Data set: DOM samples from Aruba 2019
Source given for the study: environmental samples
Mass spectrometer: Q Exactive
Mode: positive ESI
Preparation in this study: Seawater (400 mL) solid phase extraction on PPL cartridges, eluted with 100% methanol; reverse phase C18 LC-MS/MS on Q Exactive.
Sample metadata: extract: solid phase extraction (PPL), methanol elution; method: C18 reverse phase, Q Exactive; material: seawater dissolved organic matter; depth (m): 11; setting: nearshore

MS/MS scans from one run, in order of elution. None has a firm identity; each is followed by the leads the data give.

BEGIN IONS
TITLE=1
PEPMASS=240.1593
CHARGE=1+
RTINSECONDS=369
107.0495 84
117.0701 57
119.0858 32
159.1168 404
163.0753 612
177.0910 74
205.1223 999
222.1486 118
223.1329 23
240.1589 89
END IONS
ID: [M+NH4]+ of C13H18O3, probably 2-Hydroxyibuprofen, CC(C(=O)O)c1ccc(CC(C)(C)O)cc1. Likely class: Phenylpropanoic acids. Confidence 0.81.
Annotated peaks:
- 240.1589 = precursor
- 222.1486 = C13H20NO2+ (H2O lost)
- 205.1223 = C13H17O2+ (H2O + NH3 lost)
- 177.0910 = C11H13O2+ (C2H9NO lost)
- 163.0753 = C10H11O2+ (piece *Cc1ccc(C(C)C(=O)O)cc1)
- 159.1168 = C12H15+ (CH7NO3 lost)
- 117.0701 = C9H9+
- 107.0495 = C7H7O+
Structure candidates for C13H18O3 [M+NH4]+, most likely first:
- 2-Hydroxyibuprofen, CC(C(=O)O)c1ccc(CC(C)(C)O)cc1 (81%)
- none of these (19%)

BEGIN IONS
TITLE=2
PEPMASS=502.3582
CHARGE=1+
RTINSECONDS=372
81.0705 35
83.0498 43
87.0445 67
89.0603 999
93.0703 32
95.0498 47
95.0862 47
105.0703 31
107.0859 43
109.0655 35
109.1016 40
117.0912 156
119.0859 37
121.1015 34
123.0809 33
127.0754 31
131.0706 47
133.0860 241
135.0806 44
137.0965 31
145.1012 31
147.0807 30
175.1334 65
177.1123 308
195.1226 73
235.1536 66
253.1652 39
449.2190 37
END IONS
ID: Ion C23H52NO10+, likely [M+NH4]+ of C23H48O10; structure open. Likely class: Organooxygen compounds. Confidence 0.87.
Annotated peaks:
- 235.1536 = C11H23O5+
- 195.1226 = C8H19O5+
- 177.1123 = C8H17O4+
- 175.1334 = C9H19O3+
- 135.0806 = C9H11O+
- 133.0860 = C6H13O3+
- 131.0706 = C6H11O3+
- 117.0912 = C6H13O2+
- 109.1016 = C8H13+
- 107.0859 = C8H11+
- 95.0862 = C7H11+
- 95.0498 = C6H7O+
- 89.0603 = C4H9O2+
- 87.0445 = C4H7O2+
- 83.0498 = C5H7O+
Structure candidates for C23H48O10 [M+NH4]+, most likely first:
- CC(CO)OCC(C)OCC(C)OCC(C)OCC(C)OCCOCCOCCOCCO (in silico) (9%)
- CC(O)COC(C)COC(C)COC(C)COC(C)COCCOCCOCCOCCO (in silico) (8%)
- none of these (83%)

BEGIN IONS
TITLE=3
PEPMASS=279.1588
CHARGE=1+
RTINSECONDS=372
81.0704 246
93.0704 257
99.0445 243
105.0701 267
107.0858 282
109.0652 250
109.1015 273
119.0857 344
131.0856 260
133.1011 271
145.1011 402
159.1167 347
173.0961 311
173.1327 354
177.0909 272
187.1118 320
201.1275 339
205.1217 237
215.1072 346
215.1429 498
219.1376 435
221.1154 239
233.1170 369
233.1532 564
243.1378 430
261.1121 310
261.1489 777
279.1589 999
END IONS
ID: Ion C16H23O4+, likely [M+H]+ of C16H22O4; structure open. Confidence 0.89.
Annotated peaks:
- 279.1589 = precursor
- 261.1489 = C16H21O3+ (H2O lost)
- 243.1378 = C16H19O2+ (2 H2O lost)
- 233.1532 = C15H21O2+ (CH2O2 lost)
- 233.1170 = C14H17O3+ (C2H6O lost)
- 219.1376 = C14H19O2+ (C2H4O2 lost)
- 215.1429 = C15H19O+ (CH2O2 + H2O lost)
- 215.1072 = C14H15O2+ (C2H8O2 lost)
- 205.1217 = C13H17O2+ (C3H6O2 lost)
- 201.1275 = C14H17O+ (C2H6O3 lost)
- 187.1118 = C13H15O+ (C3H8O3 lost)
- 177.0909 = C11H13O2+
- 173.1327 = C13H17+
- 173.0961 = C12H13O+
- 159.1167 = C12H15+
- 145.1011 = C11H13+
- 133.1011 = C10H13+
- 131.0856 = C10H11+
- 119.0857 = C9H11+
- 109.1015 = C8H13+
- 109.0652 = C7H9O+
- 107.0858 = C8H11+
- 105.0701 = C8H9+
- 99.0445 = C5H7O2+
- 93.0704 = C7H9+
- 81.0704 = C6H9+

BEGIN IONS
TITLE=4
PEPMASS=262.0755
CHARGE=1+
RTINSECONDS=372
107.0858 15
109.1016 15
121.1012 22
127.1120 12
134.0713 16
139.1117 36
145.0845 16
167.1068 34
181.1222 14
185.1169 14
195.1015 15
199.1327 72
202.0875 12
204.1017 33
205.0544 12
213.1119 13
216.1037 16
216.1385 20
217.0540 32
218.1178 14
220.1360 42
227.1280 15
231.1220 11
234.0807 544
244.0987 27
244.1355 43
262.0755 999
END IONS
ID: Precursor loses CO to 234.0807. Small ions: 139.1117 C9H15O+. Formula: undetermined. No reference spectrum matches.

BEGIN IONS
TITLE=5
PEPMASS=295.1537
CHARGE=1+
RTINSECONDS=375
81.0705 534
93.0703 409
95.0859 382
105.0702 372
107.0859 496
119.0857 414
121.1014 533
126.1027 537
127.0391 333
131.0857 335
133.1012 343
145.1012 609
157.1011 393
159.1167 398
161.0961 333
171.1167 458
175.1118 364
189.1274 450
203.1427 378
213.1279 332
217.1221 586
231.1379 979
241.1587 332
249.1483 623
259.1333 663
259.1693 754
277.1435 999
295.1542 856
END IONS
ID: Ion C16H23O5+, likely [M+H]+ of C16H22O5; structure open. Confidence 0.83.
Annotated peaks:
- 295.1542 = precursor
- 277.1435 = C16H21O4+ (H2O lost)
- 259.1333 = C16H19O3+ (2 H2O lost)
- 249.1483 = C15H21O3+ (CH2O2 lost)
- 231.1379 = C15H19O2+ (CH2O2 + H2O lost)
- 217.1221 = C14H17O2+ (C2H6O3 lost)
- 213.1279 = C15H17O+ (CH6O4 lost)
- 203.1427 = C14H19O+ (C2H4O4 lost)
- 189.1274 = C13H17O+
- 175.1118 = C12H15O+
- 171.1167 = C13H15+
- 161.0961 = C11H13O+
- 159.1167 = C12H15+
- 157.1011 = C12H13+
- 145.1012 = C11H13+
- 133.1012 = C10H13+
- 131.0857 = C10H11+
- 127.0391 = C6H7O3+
- 121.1014 = C9H13+
- 119.0857 = C9H11+
- 107.0859 = C8H11+
- 105.0702 = C8H9+
- 95.0859 = C7H11+
- 93.0703 = C7H9+
- 81.0705 = C6H9+

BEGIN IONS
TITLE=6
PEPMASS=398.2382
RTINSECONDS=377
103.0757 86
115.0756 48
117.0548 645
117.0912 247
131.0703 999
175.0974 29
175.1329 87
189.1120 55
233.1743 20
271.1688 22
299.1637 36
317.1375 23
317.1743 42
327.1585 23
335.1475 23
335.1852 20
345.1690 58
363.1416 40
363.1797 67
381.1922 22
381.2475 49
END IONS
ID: Best ion formula, uncertain: C17H36NO9+. Confidence 0.65.
Annotated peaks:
- 189.1120 = C9H17O4+
- 175.1329 = C9H19O3+
- 131.0703 = C6H11O3+
- 117.0912 = C6H13O2+
- 117.0548 = C5H9O3+
- 115.0756 = C6H11O2+
- 103.0757 = C5H11O2+

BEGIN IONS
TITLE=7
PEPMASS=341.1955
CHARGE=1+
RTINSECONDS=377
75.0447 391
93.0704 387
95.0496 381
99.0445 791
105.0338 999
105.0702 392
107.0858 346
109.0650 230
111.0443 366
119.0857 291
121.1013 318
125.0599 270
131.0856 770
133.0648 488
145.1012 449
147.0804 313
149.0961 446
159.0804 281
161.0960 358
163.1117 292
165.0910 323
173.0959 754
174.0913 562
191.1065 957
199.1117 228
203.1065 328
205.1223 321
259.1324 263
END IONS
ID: Best ion formula, uncertain: C18H29O6+. Confidence 0.87.
Annotated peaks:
- 259.1324 = C16H19O3+ (C2H10O3 lost)
- 205.1223 = C13H17O2+
- 191.1065 = C12H15O2+
- 173.0959 = C12H13O+
- 165.0910 = C10H13O2+
- 163.1117 = C11H15O+
- 161.0960 = C11H13O+
- 159.0804 = C11H11O+
- 149.0961 = C10H13O+
- 147.0804 = C10H11O+
- 145.1012 = C11H13+
- 133.0648 = C9H9O+
- 131.0856 = C10H11+
- 125.0599 = C7H9O2+
- 121.1013 = C9H13+
- 119.0857 = C9H11+
- 111.0443 = C6H7O2+
- 109.0650 = C7H9O+
- 107.0858 = C8H11+
- 105.0702 = C8H9+
- 105.0338 = C7H5O+
- 99.0445 = C5H7O2+
- 95.0496 = C6H7O+
- 93.0704 = C7H9+
- 75.0447 = C3H7O2+

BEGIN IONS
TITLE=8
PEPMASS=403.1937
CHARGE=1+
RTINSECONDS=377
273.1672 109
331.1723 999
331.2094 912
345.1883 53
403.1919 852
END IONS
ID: Formula candidates: C23H31O4S+ (87% of fragment height). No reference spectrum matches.

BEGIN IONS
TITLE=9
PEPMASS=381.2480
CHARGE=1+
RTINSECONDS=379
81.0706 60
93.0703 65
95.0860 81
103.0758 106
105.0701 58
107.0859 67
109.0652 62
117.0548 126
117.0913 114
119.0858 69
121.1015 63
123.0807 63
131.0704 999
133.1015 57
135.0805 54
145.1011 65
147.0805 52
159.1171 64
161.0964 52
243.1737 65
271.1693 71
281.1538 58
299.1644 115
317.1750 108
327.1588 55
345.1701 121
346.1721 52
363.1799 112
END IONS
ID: Best ion formula, uncertain: C18H37O8+. Confidence 0.59.
Annotated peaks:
- 161.0964 = C11H13O+
- 159.1171 = C12H15+
- 147.0805 = C10H11O+
- 145.1011 = C11H13+
- 135.0805 = C9H11O+
- 133.1015 = C10H13+
- 131.0704 = C6H11O3+
- 123.0807 = C8H11O+
- 121.1015 = C9H13+
- 119.0858 = C9H11+
- 117.0913 = C6H13O2+
- 117.0548 = C5H9O3+
- 109.0652 = C7H9O+
- 107.0859 = C8H11+
- 105.0701 = C8H9+
- 103.0758 = C5H11O2+
- 95.0860 = C7H11+
- 93.0703 = C7H9+
- 81.0706 = C6H9+

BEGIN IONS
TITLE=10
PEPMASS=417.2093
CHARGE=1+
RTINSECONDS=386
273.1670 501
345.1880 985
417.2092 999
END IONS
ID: Ion C18H34NaO9+, likely [M+Na]+ of C18H34O9; structure open. Confidence 0.78.
Annotated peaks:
- 417.2092 = precursor
- 345.1880 = C15H30NaO7+ (C3H4O2 lost)
- 273.1670 = C12H26NaO5+
Structure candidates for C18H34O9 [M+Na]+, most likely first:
- C=CCOCCOCCOCCOCCOCCOCCOCCC(=O)O (9%)
- CCCCOCCOCCOCCOCCOCCC(=O)OCCC(=O)O (in silico) (4%)
- none of these (87%)

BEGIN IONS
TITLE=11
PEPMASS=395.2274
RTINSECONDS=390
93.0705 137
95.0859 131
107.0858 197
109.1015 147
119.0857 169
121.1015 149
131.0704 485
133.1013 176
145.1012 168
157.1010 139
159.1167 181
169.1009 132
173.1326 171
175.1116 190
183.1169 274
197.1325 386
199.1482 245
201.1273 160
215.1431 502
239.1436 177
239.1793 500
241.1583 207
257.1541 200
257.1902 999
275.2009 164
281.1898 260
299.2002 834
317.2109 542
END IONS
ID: Ion C18H35O9+, likely [M+H]+ of C18H34O9; structure open. Likely class: Carboxylic acids and derivatives. This ion alone may not settle the call. Confidence 0.88.
Annotated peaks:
- 215.1431 = C15H19O+
- 201.1273 = C14H17O+
- 199.1482 = C15H19+
- 197.1325 = C15H17+
- 183.1169 = C14H15+
- 175.1116 = C12H15O+
- 173.1326 = C13H17+
- 169.1009 = C13H13+
- 159.1167 = C12H15+
- 157.1010 = C12H13+
- 145.1012 = C11H13+
- 133.1013 = C10H13+
- 131.0704 = C6H11O3+
- 121.1015 = C9H13+
- 119.0857 = C9H11+
- 109.1015 = C8H13+
- 107.0858 = C8H11+
- 95.0859 = C7H11+
- 93.0705 = C7H9+

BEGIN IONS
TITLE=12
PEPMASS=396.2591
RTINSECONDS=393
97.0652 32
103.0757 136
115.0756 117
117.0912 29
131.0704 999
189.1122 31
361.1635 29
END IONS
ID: Best ion formula, uncertain: C18H38NO8+. Confidence 0.65.
Annotated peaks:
- 131.0704 = C6H11O3+
- 115.0756 = C6H11O2+
- 103.0757 = C5H11O2+

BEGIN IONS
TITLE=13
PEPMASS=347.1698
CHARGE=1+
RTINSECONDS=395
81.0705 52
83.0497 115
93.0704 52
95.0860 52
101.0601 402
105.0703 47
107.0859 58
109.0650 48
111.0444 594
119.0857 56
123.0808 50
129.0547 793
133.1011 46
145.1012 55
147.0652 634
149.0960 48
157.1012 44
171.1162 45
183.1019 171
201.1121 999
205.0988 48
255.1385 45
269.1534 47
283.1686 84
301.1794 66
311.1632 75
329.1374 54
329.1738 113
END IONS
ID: Ion C16H27O8+, likely [M+H]+ of C16H26O8; structure open. Confidence 0.88.
Annotated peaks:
- 201.1121 = C10H17O4+
- 183.1019 = C10H15O3+
- 171.1162 = C13H15+
- 157.1012 = C12H13+
- 149.0960 = C10H13O+
- 147.0652 = C6H11O4+
- 145.1012 = C11H13+
- 133.1011 = C10H13+
- 129.0547 = C6H9O3+
- 123.0808 = C8H11O+
- 119.0857 = C9H11+
- 111.0444 = C6H7O2+
- 109.0650 = C7H9O+
- 107.0859 = C8H11+
- 105.0703 = C8H9+
- 101.0601 = C5H9O2+
- 95.0860 = C7H11+
- 93.0704 = C7H9+
- 83.0497 = C5H7O+
- 81.0705 = C6H9+
Structure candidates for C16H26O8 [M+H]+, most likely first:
- 6-[4-(5-carboxypentanoyloxy)butoxy]-6-oxohexanoic acid, O=C(O)CCCCC(=O)OCCCCOC(=O)CCCCC(=O)O (46%)
- 6-[3-(5-carboxypentanoyloxy)butoxy]-6-oxohexanoic acid, CC(CCOC(=O)CCCCC(=O)O)OC(=O)CCCCC(=O)O (15%)
- CC(COC(=O)CCCCC(=O)O)COC(=O)CCCCC(=O)O (5%)
- none of these (34%)

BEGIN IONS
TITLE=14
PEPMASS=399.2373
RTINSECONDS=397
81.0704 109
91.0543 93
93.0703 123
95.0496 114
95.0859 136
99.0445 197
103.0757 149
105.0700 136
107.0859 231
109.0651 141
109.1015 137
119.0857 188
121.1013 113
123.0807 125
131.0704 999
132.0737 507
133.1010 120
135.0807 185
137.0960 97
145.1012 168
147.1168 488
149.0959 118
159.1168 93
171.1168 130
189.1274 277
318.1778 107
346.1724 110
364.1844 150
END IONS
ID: Best ion formula, uncertain: C21H35O7+. Confidence 0.60.
Annotated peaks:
- 189.1274 = C13H17O+
- 171.1168 = C13H15+
- 159.1168 = C12H15+
- 149.0959 = C10H13O+
- 147.1168 = C11H15+
- 145.1012 = C11H13+
- 137.0960 = C9H13O+
- 135.0807 = C9H11O+
- 133.1010 = C10H13+
- 131.0704 = C6H11O3+
- 123.0807 = C8H11O+
- 121.1013 = C9H13+
- 119.0857 = C9H11+
- 109.1015 = C8H13+
- 109.0651 = C7H9O+
- 107.0859 = C8H11+
- 105.0700 = C8H9+
- 103.0757 = C5H11O2+
- 99.0445 = C5H7O2+
- 95.0859 = C7H11+
- 95.0496 = C6H7O+
- 93.0703 = C7H9+
- 91.0543 = C7H7+
- 81.0704 = C6H9+

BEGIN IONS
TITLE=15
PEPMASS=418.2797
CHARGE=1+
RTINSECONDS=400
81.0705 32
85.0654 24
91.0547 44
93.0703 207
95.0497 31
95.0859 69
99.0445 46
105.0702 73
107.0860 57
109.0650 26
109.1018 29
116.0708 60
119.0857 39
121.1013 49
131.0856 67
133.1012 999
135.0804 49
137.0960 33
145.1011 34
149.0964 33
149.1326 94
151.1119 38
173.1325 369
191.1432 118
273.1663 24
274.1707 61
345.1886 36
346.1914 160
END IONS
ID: Best ion formula, uncertain: C21H40NO7+. Confidence 0.63.
Annotated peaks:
- 191.1432 = C13H19O+
- 173.1325 = C13H17+
- 149.1326 = C11H17+
- 135.0804 = C9H11O+
- 133.1012 = C10H13+
- 131.0856 = C10H11+
- 121.1013 = C9H13+
- 116.0708 = C5H10NO2+
- 107.0860 = C8H11+
- 105.0702 = C8H9+
- 99.0445 = C5H7O2+
- 95.0859 = C7H11+
- 93.0703 = C7H9+
- 91.0547 = C7H7+

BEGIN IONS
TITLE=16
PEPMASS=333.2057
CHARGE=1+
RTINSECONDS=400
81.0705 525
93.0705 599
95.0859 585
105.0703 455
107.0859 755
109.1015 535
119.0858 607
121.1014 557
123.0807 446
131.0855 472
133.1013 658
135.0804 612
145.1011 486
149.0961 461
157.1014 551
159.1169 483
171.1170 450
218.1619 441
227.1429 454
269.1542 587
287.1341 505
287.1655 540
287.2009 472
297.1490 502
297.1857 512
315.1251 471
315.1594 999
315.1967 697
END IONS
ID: The ion is C20H29O4+. Confidence 1.00.
Annotated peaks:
- 315.1967 = C20H27O3+ (H2O lost)
- 297.1857 = C20H25O2+ (2 H2O lost)
- 287.2009 = C19H27O2+ (CH2O2 lost)
- 287.1655 = C18H23O3+ (C2H6O lost)
- 269.1542 = C18H21O2+ (C2H8O2 lost)
- 227.1429 = C16H19O+
- 171.1170 = C13H15+
- 159.1169 = C12H15+
- 157.1014 = C12H13+
- 149.0961 = C10H13O+
- 145.1011 = C11H13+
- 135.0804 = C9H11O+
- 133.1013 = C10H13+
- 131.0855 = C10H11+
- 123.0807 = C8H11O+
- 121.1014 = C9H13+
- 119.0858 = C9H11+
- 109.1015 = C8H13+
- 107.0859 = C8H11+
- 105.0703 = C8H9+
- 95.0859 = C7H11+
- 93.0705 = C7H9+
- 81.0705 = C6H9+

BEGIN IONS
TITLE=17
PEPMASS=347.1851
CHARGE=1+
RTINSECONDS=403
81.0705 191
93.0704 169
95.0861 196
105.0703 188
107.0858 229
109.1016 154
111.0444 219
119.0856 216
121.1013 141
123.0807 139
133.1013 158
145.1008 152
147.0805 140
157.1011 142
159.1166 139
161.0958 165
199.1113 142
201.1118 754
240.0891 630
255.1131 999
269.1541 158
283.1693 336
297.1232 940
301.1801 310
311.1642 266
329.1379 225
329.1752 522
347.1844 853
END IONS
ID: The ion is C20H27O5+. Confidence 1.00.
Annotated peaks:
- 347.1844 = precursor
- 329.1752 = C20H25O4+ (H2O lost)
- 311.1642 = C20H23O3+ (2 H2O lost)
- 301.1801 = C19H25O3+ (CH2O2 lost)
- 283.1693 = C19H23O2+ (CH2O2 + H2O lost)
- 269.1541 = C18H21O2+ (C2H6O3 lost)
- 201.1118 = C10H17O4+
- 199.1113 = C14H15O+
- 161.0958 = C11H13O+
- 159.1166 = C12H15+
- 157.1011 = C12H13+
- 147.0805 = C10H11O+
- 145.1008 = C11H13+
- 133.1013 = C10H13+
- 123.0807 = C8H11O+
- 121.1013 = C9H13+
- 119.0856 = C9H11+
- 111.0444 = C6H7O2+
- 109.1016 = C8H13+
- 107.0858 = C8H11+
- 105.0703 = C8H9+
- 95.0861 = C7H11+
- 93.0704 = C7H9+
- 81.0705 = C6H9+

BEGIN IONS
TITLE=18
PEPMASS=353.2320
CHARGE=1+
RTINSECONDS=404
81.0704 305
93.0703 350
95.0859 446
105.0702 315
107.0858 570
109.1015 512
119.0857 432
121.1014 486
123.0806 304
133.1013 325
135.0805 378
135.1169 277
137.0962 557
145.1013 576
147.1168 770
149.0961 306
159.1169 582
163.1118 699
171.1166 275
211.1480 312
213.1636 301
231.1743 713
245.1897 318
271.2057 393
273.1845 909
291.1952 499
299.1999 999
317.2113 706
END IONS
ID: Ion C20H33O5+, likely [M+H]+ of C20H32O5; structure open. Confidence 0.82.
Annotated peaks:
- 317.2113 = C20H29O3+ (2 H2O lost)
- 291.1952 = C18H27O3+ (C2H6O2 lost)
- 273.1845 = C18H25O2+ (C2H8O3 lost)
- 271.2057 = C19H27O+ (CH6O4 lost)
- 245.1897 = C17H25O+
- 231.1743 = C16H23O+
- 171.1166 = C13H15+
- 163.1118 = C11H15O+
- 159.1169 = C12H15+
- 149.0961 = C10H13O+
- 147.1168 = C11H15+
- 145.1013 = C11H13+
- 137.0962 = C9H13O+
- 135.1169 = C10H15+
- 135.0805 = C9H11O+
- 133.1013 = C10H13+
- 123.0806 = C8H11O+
- 121.1014 = C9H13+
- 119.0857 = C9H11+
- 109.1015 = C8H13+
- 107.0858 = C8H11+
- 105.0702 = C8H9+
- 95.0859 = C7H11+
- 93.0703 = C7H9+
- 81.0704 = C6H9+

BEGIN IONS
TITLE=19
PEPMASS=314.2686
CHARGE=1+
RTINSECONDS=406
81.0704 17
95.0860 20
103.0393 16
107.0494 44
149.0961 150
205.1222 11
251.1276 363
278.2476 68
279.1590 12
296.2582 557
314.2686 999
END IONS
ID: Ion C18H36NO3+, likely [M+H]+ of C18H35NO3; structure open. Confidence 0.85.
Annotated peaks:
- 314.2686 = precursor
- 296.2582 = C18H34NO2+ (H2O lost)
- 278.2476 = C18H32NO+ (2 H2O lost)
- 149.0961 = C10H13O+
- 107.0494 = C7H7O+
Structure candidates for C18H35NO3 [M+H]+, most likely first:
- Prosopinine, CCC(=O)CCCCCCCCCC1CCC(O)C(CO)N1 (15%)
- CC1NC(CCCCCCCCCCCC(=O)O)CCC1O (6%)
- 13-amino-12-hydroxyoctadec-9-enoic acid, CCCCCC(N)C(O)CC=CCCCCCCCC(=O)O (5%)
- 12-[5-hydroxy-6-(hydroxymethyl)piperidin-2-yl]dodecan-2-one, CC(=O)CCCCCCCCCCC1CCC(O)C(CO)N1 (4%)
- none of these (70%)
